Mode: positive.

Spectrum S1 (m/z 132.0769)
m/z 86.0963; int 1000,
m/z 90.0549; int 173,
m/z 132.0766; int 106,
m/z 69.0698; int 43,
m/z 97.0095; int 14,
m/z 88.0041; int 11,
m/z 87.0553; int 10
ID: Composition C4H10N3O2+; not identified further. Much of the strong signal is not assigned to this ion. Elutes at 182 s.

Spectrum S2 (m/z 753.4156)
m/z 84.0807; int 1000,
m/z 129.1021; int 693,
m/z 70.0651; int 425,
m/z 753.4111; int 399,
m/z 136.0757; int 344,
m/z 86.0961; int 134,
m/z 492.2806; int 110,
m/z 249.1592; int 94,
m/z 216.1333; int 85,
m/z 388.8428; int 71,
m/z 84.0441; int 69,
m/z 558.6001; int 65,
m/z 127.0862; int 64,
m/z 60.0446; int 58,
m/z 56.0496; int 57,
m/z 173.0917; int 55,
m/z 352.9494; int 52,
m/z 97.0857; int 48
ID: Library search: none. Formula candidates: C38H61N2O13+ (score 0.15, explains 78%). Fragments with one fitting formula: 173.0917 C7H13N2O3+, 127.0862 C6H11N2O+, 86.0961 C5H12N+, 84.0807 C5H10N+, 84.0441 C4H6NO+, 70.0651 C4H8N+, 60.0446 C2H6NO+, 56.0496 C3H6N+. Often a marker: 84.0807 (lysine or pipecolate immonium), 70.0651 (proline immonium); isomers are possible. Elutes at 201 s.

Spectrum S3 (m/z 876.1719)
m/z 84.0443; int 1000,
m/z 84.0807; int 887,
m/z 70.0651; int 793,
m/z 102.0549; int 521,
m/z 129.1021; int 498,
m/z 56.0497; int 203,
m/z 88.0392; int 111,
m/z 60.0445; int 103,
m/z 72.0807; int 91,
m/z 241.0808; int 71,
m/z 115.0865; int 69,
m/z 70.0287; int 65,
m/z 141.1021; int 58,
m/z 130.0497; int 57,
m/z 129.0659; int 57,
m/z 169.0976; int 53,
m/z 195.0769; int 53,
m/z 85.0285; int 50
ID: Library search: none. No confident formula. Fragments with one fitting formula: 141.1021 C7H13N2O+, 130.0497 C5H8NO3+, 129.0659 C5H9N2O2+, 115.0865 C5H11N2O+, 102.0549 C4H8NO2+, 88.0392 C3H6NO2+, 84.0807 C5H10N+, 84.0443 C4H6NO+, 72.0807 C4H10N+, 70.0651 C4H8N+, 70.0287 C3H4NO+, 60.0445 C2H6NO+, 56.0497 C3H6N+. Often a marker: 84.0807 (lysine or pipecolate immonium), 84.0443 (glutamate or glutamine fragment), 70.0651 (proline immonium); isomers are possible. Elutes at 207 s.

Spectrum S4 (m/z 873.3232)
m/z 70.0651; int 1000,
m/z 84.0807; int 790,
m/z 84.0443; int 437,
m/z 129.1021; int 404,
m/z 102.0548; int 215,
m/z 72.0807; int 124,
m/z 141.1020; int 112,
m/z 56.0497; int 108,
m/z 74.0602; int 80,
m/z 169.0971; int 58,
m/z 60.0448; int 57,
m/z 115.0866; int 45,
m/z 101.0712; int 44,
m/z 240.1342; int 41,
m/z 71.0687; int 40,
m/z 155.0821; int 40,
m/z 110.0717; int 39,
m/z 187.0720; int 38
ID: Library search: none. No confident formula. Fragments with one fitting formula: 169.0971 C8H13N2O2+, 141.1020 C7H13N2O+, 102.0548 C4H8NO2+, 84.0807 C5H10N+, 84.0443 C4H6NO+, 74.0602 C3H8NO+, 72.0807 C4H10N+, 70.0651 C4H8N+, 60.0448 C2H6NO+, 56.0497 C3H6N+. Often a marker: 84.0807 (lysine or pipecolate immonium), 84.0443 (glutamate or glutamine fragment), 70.0651 (proline immonium); isomers are possible. Elutes at 208 s.

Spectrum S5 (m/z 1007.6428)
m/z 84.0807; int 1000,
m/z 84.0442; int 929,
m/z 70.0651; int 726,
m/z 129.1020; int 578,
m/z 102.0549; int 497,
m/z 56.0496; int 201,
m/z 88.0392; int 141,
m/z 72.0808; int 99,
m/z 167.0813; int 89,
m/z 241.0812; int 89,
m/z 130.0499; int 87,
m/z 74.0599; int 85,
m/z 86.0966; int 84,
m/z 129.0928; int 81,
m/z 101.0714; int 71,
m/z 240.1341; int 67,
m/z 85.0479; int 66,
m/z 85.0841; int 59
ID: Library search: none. No confident formula. Fragments with one fitting formula: 167.0813 C8H11N2O2+, 130.0499 C5H8NO3+, 102.0549 C4H8NO2+, 101.0714 C4H9N2O+, 88.0392 C3H6NO2+, 86.0966 C5H12N+, 84.0807 C5H10N+, 84.0442 C4H6NO+, 74.0599 C3H8NO+, 72.0808 C4H10N+, 70.0651 C4H8N+, 56.0496 C3H6N+. Often a marker: 84.0807 (lysine or pipecolate immonium), 84.0442 (glutamate or glutamine fragment), 70.0651 (proline immonium); isomers are possible. Elutes at 208 s.

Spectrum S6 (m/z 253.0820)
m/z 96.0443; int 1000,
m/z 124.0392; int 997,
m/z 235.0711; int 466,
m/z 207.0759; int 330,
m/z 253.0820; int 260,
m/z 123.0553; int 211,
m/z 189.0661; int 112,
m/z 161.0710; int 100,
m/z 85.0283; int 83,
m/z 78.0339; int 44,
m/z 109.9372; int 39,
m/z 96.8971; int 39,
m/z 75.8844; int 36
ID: [M+H]+ of C11H12N2O5, probably 2-(pyridine-2-carbonylamino)pentanedioic acid, O=C(O)CCC(NC(=O)c1ccccn1)C(=O)O. Elutes at 209 s.
Annotated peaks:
m/z 253.0820 C11H13N2O5+ (precursor)
m/z 235.0711 C11H11N2O4+ (H2O lost)
m/z 207.0759 C10H11N2O3+ (CH2O2 lost)
m/z 189.0661 C10H9N2O2+ (CH2O2 + H2O lost)
m/z 161.0710 C9H9N2O+ (C2H4O4 lost)
m/z 124.0392 C6H6NO2+
m/z 123.0553 C6H7N2O+ from *NC(=O)c1ccccn1
m/z 96.0443 C5H6NO+
m/z 85.0283 C4H5O2+
m/z 78.0339 C5H4N+ from *c1ccccn1
Structure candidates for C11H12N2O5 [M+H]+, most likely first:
0.74 2-(pyridine-2-carbonylamino)pentanedioic acid, O=C(O)CCC(NC(=O)c1ccccn1)C(=O)O
0.26 not listed

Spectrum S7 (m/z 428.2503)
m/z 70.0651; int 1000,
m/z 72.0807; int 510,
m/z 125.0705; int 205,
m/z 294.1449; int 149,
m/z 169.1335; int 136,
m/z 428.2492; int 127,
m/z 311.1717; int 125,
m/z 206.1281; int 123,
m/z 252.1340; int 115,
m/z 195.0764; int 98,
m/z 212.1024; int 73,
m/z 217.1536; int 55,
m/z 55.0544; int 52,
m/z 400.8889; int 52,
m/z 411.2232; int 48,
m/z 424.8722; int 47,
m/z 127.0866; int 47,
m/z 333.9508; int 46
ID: C19H34N5O6+; most likely C19H33N5O6 as [M+H]+. No structure assigned. Elutes at 210 s.
Annotated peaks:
m/z 428.2492 C19H34N5O6+ (precursor)
m/z 411.2232 C19H31N4O6+ (NH3 lost)
m/z 311.1717 C14H23N4O4+
m/z 294.1449 C14H20N3O4+
m/z 252.1340 C12H18N3O3+
m/z 217.1536 C10H21N2O3+
m/z 212.1024 C9H14N3O3+
m/z 206.1281 C11H16N3O+
m/z 195.0764 C9H11N2O3+
m/z 169.1335 C9H17N2O+
m/z 127.0866 C6H11N2O+
m/z 125.0705 C6H9N2O+
m/z 72.0807 C4H10N+
m/z 70.0651 C4H8N+
m/z 55.0544 C4H7+
Structure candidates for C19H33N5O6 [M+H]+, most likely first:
0.17 CC(C)C(NC(=O)C(NC(=O)C1CCCN1C(=O)C(N)CC(N)=O)C(C)C)C(=O)O (in silico)
0.83 not listed

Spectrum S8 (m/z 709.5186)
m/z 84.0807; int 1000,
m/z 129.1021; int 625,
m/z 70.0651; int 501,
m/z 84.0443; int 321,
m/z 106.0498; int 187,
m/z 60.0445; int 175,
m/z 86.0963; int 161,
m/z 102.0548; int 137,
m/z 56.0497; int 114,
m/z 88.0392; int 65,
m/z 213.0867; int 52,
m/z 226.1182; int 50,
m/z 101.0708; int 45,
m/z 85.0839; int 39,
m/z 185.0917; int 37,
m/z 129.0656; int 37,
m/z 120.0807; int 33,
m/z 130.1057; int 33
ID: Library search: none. No confident formula. Fragments with one fitting formula: 106.0498 C3H8NO3+, 102.0548 C4H8NO2+, 88.0392 C3H6NO2+, 86.0963 C5H12N+, 84.0807 C5H10N+, 84.0443 C4H6NO+, 70.0651 C4H8N+, 60.0445 C2H6NO+, 56.0497 C3H6N+. Often a marker: 86.0963 (leucine or isoleucine immonium), 84.0807 (lysine or pipecolate immonium), 84.0443 (glutamate or glutamine fragment); isomers are possible. Elutes at 213 s.

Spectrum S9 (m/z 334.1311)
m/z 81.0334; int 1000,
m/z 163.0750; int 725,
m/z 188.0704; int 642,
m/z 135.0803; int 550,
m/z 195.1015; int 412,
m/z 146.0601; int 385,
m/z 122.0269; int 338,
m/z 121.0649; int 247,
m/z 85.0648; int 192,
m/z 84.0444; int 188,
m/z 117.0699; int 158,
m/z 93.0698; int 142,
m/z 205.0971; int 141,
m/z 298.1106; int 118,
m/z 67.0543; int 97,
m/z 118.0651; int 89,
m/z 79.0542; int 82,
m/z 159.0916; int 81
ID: Best ion formula, uncertain: C14H24NO6S+. This ion alone may not settle the call. Elutes at 215 s.
Annotated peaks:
m/z 298.1106 C14H20NO4S+ (2 H2O lost)
m/z 195.1015 C11H15O3+
m/z 188.0704 C11H10NO2+
m/z 163.0750 C10H11O2+
m/z 146.0601 C9H8NO+
m/z 135.0803 C9H11O+
m/z 122.0269 C3H8NO2S+
m/z 121.0649 C8H9O+
m/z 118.0651 C8H8N+
m/z 117.0699 C9H9+
m/z 93.0698 C7H9+
m/z 85.0648 C5H9O+
m/z 84.0444 C4H6NO+
m/z 81.0334 C5H5O+
m/z 79.0542 C6H7+
m/z 67.0543 C5H7+

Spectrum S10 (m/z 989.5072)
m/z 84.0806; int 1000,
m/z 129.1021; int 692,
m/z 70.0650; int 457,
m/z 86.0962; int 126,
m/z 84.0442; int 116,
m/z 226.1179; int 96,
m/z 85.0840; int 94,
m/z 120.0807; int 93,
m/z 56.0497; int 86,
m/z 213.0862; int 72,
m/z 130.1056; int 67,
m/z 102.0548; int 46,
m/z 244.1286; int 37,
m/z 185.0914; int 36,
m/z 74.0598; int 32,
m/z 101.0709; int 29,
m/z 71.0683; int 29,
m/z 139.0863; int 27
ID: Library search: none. No confident formula. Fragments with one fitting formula: 86.0962 C5H12N+, 84.0806 C5H10N+, 84.0442 C4H6NO+, 70.0650 C4H8N+, 56.0497 C3H6N+. Often a marker: 84.0806 (lysine or pipecolate immonium), 70.0650 (proline immonium); isomers are possible. Elutes at 218 s.

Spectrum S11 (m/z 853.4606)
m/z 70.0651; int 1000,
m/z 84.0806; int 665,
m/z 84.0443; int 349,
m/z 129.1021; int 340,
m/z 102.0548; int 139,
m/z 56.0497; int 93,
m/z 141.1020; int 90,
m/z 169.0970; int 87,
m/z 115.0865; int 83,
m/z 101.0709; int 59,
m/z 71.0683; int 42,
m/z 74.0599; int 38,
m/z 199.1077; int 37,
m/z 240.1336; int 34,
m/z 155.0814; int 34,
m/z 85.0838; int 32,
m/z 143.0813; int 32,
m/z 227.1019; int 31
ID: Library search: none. No confident formula. Fragments with one fitting formula: 169.0970 C8H13N2O2+, 141.1020 C7H13N2O+, 115.0865 C5H11N2O+, 102.0548 C4H8NO2+, 101.0709 C4H9N2O+, 84.0806 C5H10N+, 84.0443 C4H6NO+, 70.0651 C4H8N+, 56.0497 C3H6N+. Often a marker: 84.0806 (lysine or pipecolate immonium), 84.0443 (glutamate or glutamine fragment), 70.0651 (proline immonium); isomers are possible. Elutes at 224 s.

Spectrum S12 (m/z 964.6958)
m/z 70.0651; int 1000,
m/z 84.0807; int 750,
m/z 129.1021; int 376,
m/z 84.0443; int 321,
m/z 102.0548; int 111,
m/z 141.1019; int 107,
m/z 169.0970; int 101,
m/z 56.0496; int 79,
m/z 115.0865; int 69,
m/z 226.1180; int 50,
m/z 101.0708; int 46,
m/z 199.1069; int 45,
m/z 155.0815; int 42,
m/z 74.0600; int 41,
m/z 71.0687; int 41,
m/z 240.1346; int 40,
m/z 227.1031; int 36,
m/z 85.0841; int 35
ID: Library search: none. No confident formula. Fragments with one fitting formula: 169.0970 C8H13N2O2+, 141.1019 C7H13N2O+, 115.0865 C5H11N2O+, 102.0548 C4H8NO2+, 84.0807 C5H10N+, 84.0443 C4H6NO+, 70.0651 C4H8N+, 56.0496 C3H6N+. Often a marker: 84.0807 (lysine or pipecolate immonium), 84.0443 (glutamate or glutamine fragment), 70.0651 (proline immonium); isomers are possible. Elutes at 224 s.

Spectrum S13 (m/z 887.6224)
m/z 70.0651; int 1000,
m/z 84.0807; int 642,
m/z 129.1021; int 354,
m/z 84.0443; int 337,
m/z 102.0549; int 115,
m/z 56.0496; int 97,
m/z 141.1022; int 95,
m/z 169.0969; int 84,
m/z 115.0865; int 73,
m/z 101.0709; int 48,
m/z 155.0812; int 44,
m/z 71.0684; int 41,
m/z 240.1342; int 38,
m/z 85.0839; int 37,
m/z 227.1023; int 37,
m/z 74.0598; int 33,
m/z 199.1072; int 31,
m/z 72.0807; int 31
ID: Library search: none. No confident formula. Fragments with one fitting formula: 169.0969 C8H13N2O2+, 141.1022 C7H13N2O+, 115.0865 C5H11N2O+, 102.0549 C4H8NO2+, 84.0807 C5H10N+, 84.0443 C4H6NO+, 70.0651 C4H8N+, 56.0496 C3H6N+. Often a marker: 84.0807 (lysine or pipecolate immonium), 84.0443 (glutamate or glutamine fragment), 70.0651 (proline immonium); isomers are possible. Elutes at 224 s.

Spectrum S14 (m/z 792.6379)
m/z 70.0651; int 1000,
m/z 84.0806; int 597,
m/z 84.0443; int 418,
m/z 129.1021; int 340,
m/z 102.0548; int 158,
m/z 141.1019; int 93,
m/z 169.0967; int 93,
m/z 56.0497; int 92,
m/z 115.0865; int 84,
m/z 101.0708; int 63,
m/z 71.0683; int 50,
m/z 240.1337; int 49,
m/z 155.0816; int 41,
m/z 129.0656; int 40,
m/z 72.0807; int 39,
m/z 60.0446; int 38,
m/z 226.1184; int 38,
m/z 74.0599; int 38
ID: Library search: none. No confident formula. Fragments with one fitting formula: 169.0967 C8H13N2O2+, 141.1019 C7H13N2O+, 115.0865 C5H11N2O+, 102.0548 C4H8NO2+, 101.0708 C4H9N2O+, 84.0806 C5H10N+, 84.0443 C4H6NO+, 70.0651 C4H8N+, 56.0497 C3H6N+. Often a marker: 84.0806 (lysine or pipecolate immonium), 84.0443 (glutamate or glutamine fragment), 70.0651 (proline immonium); isomers are possible. Elutes at 224 s.

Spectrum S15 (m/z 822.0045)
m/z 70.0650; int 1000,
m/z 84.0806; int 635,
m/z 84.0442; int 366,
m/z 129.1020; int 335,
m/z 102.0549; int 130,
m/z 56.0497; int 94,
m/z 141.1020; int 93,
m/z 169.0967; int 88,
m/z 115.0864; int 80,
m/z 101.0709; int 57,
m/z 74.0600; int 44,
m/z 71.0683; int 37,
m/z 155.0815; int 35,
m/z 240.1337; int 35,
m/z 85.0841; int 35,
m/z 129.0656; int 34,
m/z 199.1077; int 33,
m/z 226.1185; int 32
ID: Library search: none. No confident formula. Fragments with one fitting formula: 169.0967 C8H13N2O2+, 141.1020 C7H13N2O+, 115.0864 C5H11N2O+, 102.0549 C4H8NO2+, 101.0709 C4H9N2O+, 84.0806 C5H10N+, 84.0442 C4H6NO+, 70.0650 C4H8N+, 56.0497 C3H6N+. Often a marker: 84.0806 (lysine or pipecolate immonium), 84.0442 (glutamate or glutamine fragment), 70.0650 (proline immonium); isomers are possible. Elutes at 225 s.

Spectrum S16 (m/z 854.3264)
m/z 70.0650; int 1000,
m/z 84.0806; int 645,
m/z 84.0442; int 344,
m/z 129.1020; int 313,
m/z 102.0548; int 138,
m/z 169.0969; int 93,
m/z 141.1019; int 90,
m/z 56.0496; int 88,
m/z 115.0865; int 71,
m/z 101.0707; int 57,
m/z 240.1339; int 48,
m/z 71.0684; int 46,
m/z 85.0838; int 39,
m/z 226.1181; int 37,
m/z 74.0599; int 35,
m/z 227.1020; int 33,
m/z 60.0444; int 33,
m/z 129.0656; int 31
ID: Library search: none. No confident formula. Fragments with one fitting formula: 169.0969 C8H13N2O2+, 141.1019 C7H13N2O+, 115.0865 C5H11N2O+, 102.0548 C4H8NO2+, 101.0707 C4H9N2O+, 84.0806 C5H10N+, 84.0442 C4H6NO+, 70.0650 C4H8N+, 56.0496 C3H6N+. Often a marker: 84.0806 (lysine or pipecolate immonium), 84.0442 (glutamate or glutamine fragment), 70.0650 (proline immonium); isomers are possible. Elutes at 225 s.

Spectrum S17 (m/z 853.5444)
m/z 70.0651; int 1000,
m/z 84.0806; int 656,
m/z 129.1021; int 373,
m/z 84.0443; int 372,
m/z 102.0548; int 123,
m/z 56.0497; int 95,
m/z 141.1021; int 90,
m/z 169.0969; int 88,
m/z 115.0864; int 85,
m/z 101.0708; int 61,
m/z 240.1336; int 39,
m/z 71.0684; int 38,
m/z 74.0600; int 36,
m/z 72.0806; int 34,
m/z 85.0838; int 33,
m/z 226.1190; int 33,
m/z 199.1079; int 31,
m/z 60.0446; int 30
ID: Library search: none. No confident formula. Fragments with one fitting formula: 169.0969 C8H13N2O2+, 141.1021 C7H13N2O+, 115.0864 C5H11N2O+, 102.0548 C4H8NO2+, 101.0708 C4H9N2O+, 84.0806 C5H10N+, 84.0443 C4H6NO+, 70.0651 C4H8N+, 56.0497 C3H6N+. Often a marker: 84.0806 (lysine or pipecolate immonium), 84.0443 (glutamate or glutamine fragment), 70.0651 (proline immonium); isomers are possible. Elutes at 225 s.

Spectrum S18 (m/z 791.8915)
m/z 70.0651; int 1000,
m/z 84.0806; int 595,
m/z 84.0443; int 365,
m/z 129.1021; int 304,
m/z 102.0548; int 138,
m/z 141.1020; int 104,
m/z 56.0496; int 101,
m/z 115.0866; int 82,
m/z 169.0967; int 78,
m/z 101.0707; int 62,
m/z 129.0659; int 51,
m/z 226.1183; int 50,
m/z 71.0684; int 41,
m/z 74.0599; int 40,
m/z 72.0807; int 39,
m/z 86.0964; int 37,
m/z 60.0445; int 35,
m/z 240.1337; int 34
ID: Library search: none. No confident formula. Fragments with one fitting formula: 169.0967 C8H13N2O2+, 141.1020 C7H13N2O+, 129.0659 C5H9N2O2+, 115.0866 C5H11N2O+, 102.0548 C4H8NO2+, 101.0707 C4H9N2O+, 84.0806 C5H10N+, 84.0443 C4H6NO+, 70.0651 C4H8N+, 56.0496 C3H6N+. Often a marker: 84.0806 (lysine or pipecolate immonium), 84.0443 (glutamate or glutamine fragment), 70.0651 (proline immonium); isomers are possible. Elutes at 225 s.

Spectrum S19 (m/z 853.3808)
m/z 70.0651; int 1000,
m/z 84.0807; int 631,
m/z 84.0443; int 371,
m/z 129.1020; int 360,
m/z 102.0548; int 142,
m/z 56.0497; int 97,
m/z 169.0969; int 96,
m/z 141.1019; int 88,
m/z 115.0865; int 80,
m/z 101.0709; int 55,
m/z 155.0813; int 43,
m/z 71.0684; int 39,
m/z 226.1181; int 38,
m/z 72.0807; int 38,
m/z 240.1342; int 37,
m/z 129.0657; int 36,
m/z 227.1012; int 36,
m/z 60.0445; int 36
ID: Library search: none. No confident formula. Fragments with one fitting formula: 169.0969 C8H13N2O2+, 141.1019 C7H13N2O+, 115.0865 C5H11N2O+, 102.0548 C4H8NO2+, 101.0709 C4H9N2O+, 84.0807 C5H10N+, 84.0443 C4H6NO+, 70.0651 C4H8N+, 56.0497 C3H6N+. Often a marker: 84.0807 (lysine or pipecolate immonium), 84.0443 (glutamate or glutamine fragment), 70.0651 (proline immonium); isomers are possible. Elutes at 225 s.

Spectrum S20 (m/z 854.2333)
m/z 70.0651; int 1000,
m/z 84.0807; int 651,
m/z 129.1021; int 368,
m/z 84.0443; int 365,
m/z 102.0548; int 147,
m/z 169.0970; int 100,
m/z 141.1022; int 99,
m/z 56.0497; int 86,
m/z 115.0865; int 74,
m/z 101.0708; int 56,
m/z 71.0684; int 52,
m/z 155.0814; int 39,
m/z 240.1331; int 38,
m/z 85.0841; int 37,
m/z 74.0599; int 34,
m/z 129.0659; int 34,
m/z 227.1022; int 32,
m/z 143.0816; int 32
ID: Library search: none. No confident formula. Fragments with one fitting formula: 169.0970 C8H13N2O2+, 141.1022 C7H13N2O+, 115.0865 C5H11N2O+, 102.0548 C4H8NO2+, 101.0708 C4H9N2O+, 84.0807 C5H10N+, 84.0443 C4H6NO+, 70.0651 C4H8N+, 56.0497 C3H6N+. Often a marker: 84.0807 (lysine or pipecolate immonium), 84.0443 (glutamate or glutamine fragment), 70.0651 (proline immonium); isomers are possible. Elutes at 225 s.

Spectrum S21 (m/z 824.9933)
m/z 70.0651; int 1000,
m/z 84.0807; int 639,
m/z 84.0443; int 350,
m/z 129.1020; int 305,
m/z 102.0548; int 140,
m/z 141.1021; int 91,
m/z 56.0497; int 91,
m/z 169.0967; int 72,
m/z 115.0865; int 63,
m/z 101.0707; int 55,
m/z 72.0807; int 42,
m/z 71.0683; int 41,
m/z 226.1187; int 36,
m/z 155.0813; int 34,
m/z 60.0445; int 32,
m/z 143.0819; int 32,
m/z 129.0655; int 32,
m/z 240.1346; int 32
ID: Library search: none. No confident formula. Fragments with one fitting formula: 169.0967 C8H13N2O2+, 141.1021 C7H13N2O+, 115.0865 C5H11N2O+, 102.0548 C4H8NO2+, 101.0707 C4H9N2O+, 84.0807 C5H10N+, 84.0443 C4H6NO+, 70.0651 C4H8N+, 56.0497 C3H6N+. Often a marker: 84.0807 (lysine or pipecolate immonium), 84.0443 (glutamate or glutamine fragment), 70.0651 (proline immonium); isomers are possible. Elutes at 225 s.

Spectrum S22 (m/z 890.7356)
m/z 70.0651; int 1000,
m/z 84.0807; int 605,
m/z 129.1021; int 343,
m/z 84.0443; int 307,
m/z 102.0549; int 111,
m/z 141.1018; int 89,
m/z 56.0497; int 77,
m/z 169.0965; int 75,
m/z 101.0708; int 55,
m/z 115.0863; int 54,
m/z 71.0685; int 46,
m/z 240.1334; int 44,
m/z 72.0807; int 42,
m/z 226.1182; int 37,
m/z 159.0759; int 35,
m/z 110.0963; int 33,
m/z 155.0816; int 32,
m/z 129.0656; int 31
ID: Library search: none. No confident formula. Fragments with one fitting formula: 141.1018 C7H13N2O+, 115.0863 C5H11N2O+, 102.0549 C4H8NO2+, 101.0708 C4H9N2O+, 84.0807 C5H10N+, 84.0443 C4H6NO+, 70.0651 C4H8N+, 56.0497 C3H6N+. Often a marker: 84.0807 (lysine or pipecolate immonium), 84.0443 (glutamate or glutamine fragment), 70.0651 (proline immonium); isomers are possible. Elutes at 226 s.

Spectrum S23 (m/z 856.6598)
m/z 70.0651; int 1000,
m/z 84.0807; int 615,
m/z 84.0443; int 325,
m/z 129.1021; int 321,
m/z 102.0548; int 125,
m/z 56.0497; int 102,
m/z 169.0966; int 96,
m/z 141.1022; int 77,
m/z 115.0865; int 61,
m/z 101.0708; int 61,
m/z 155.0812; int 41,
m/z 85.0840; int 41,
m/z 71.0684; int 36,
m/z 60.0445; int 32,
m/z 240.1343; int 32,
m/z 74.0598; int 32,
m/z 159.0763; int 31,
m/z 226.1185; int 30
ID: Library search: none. No confident formula. Fragments with one fitting formula: 169.0966 C8H13N2O2+, 141.1022 C7H13N2O+, 115.0865 C5H11N2O+, 102.0548 C4H8NO2+, 101.0708 C4H9N2O+, 84.0807 C5H10N+, 84.0443 C4H6NO+, 70.0651 C4H8N+, 56.0497 C3H6N+. Often a marker: 84.0807 (lysine or pipecolate immonium), 84.0443 (glutamate or glutamine fragment), 70.0651 (proline immonium); isomers are possible. Elutes at 226 s.

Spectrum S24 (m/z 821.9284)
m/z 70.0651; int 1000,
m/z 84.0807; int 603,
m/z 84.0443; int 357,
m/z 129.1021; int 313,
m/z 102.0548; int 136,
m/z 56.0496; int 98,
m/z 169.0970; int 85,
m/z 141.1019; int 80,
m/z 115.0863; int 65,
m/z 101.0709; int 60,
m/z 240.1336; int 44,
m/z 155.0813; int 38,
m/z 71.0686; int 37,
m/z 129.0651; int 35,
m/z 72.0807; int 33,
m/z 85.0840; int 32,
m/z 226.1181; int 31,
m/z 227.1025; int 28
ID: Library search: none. No confident formula. Fragments with one fitting formula: 169.0970 C8H13N2O2+, 141.1019 C7H13N2O+, 115.0863 C5H11N2O+, 102.0548 C4H8NO2+, 101.0709 C4H9N2O+, 84.0807 C5H10N+, 84.0443 C4H6NO+, 70.0651 C4H8N+, 56.0496 C3H6N+. Often a marker: 84.0807 (lysine or pipecolate immonium), 84.0443 (glutamate or glutamine fragment), 70.0651 (proline immonium); isomers are possible. Elutes at 226 s.

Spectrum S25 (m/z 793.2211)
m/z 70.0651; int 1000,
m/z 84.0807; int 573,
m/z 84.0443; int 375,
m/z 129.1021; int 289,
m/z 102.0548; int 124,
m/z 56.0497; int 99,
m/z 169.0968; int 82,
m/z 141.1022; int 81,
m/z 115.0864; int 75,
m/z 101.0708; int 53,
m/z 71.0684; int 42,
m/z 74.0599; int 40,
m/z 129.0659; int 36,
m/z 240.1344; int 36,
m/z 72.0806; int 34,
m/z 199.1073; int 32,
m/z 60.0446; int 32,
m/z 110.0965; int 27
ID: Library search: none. No confident formula. Fragments with one fitting formula: 169.0968 C8H13N2O2+, 141.1022 C7H13N2O+, 115.0864 C5H11N2O+, 102.0548 C4H8NO2+, 101.0708 C4H9N2O+, 84.0807 C5H10N+, 84.0443 C4H6NO+, 70.0651 C4H8N+, 56.0497 C3H6N+. Often a marker: 84.0807 (lysine or pipecolate immonium), 84.0443 (glutamate or glutamine fragment), 70.0651 (proline immonium); isomers are possible. Elutes at 226 s.

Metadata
Source: Mus musculus
Mass spectrometer: Q Exactive
Run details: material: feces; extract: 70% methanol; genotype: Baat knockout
Study: BAAT knockout mouse metabolome
Repository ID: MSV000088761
